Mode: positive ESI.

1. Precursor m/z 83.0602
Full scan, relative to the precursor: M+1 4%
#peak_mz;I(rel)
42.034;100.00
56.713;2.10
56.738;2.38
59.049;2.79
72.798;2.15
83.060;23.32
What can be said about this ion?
The ion is C4H7N2+. Observed at 167 s. CE 50.
Assigned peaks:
- 42.034 = C2H4N+ (C2H3N lost)
- 83.060 = precursor

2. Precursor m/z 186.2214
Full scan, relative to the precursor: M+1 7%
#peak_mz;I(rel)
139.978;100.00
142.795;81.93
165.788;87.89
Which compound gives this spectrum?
The ion is C12H28N+. A better scan would help confirm this. Much of the strong signal is not assigned to this ion. Observed at 167 s. CE 50.

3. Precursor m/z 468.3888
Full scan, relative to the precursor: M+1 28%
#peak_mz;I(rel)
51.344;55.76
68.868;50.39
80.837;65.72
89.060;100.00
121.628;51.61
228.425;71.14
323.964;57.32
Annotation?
Ion formula probably C24H54NO7+. A better scan would help confirm this. Much of the strong signal is not assigned to this ion. Observed at 167 s. CE 50.

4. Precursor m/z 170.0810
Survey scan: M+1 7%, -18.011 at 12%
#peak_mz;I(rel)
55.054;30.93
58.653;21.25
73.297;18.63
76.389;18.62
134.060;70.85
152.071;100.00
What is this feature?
C8H12NO3+; most likely C8H11NO3 as [M+H]+. No structure assigned. Observed at 167 s. CE 50.
Assigned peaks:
- 55.054 = C4H7+ (C4H5NO3 lost)
- 134.060 = C8H8NO+ (2 H2O lost)
- 152.071 = C8H10NO2+ (H2O lost)
Chance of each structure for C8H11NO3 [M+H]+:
- pyridoxine, Cc1ncc(CO)c(CO)c1O 0.37
- other 0.63

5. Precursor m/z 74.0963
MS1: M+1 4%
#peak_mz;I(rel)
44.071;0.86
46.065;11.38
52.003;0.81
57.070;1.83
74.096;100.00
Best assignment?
The ion is C4H12N+. Class: Organonitrogen compounds. Possibly formed in the source. Observed at 168 s. CE 50.
Assigned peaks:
- 46.065 = C2H8N+ (C2H4 lost)
- 57.070 = C4H9+ (NH3 lost)
- 74.096 = precursor

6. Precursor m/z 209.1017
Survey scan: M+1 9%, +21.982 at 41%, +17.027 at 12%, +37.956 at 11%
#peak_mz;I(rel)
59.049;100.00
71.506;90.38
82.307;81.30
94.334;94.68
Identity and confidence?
The ion is C8H17O6+. A better scan would help confirm this. Much of the strong signal is not assigned to this ion. Observed at 168 s. CE 50.

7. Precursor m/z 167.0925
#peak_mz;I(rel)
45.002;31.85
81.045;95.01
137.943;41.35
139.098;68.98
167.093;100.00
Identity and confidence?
C7H11N4O+; most likely C7H10N4O as [M+H]+. No structure assigned. Observed at 167 s. CE 50.
Assigned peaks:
- 81.045 = C4H5N2+ (C3H6N2O lost)
- 139.098 = C6H11N4+ (CO lost)
- 167.093 = precursor
Chance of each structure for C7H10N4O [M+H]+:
- 4-amino-5-formamidomethyl-2-methylpyrimidine, Cc1ncc(CNC=O)c(N)n1 0.37
- N-(2-amino-4,6-dimethylpyrimidin-5-yl)formamide, Cc1nc(N)nc(C)c1NC=O 0.06
- Cc1cnc(CNC=O)nc1N (in silico) 0.03
- other 0.54

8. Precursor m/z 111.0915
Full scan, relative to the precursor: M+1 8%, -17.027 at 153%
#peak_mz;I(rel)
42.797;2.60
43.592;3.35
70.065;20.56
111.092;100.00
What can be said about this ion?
The ion is C6H11N2+. A better scan would help confirm this. Observed at 167 s. CE 50.
Assigned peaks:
- 70.065 = C4H8N+ (C2H3N lost)
- 111.092 = precursor

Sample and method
Acquired on: Thermo Orbitrap Exploris 240
This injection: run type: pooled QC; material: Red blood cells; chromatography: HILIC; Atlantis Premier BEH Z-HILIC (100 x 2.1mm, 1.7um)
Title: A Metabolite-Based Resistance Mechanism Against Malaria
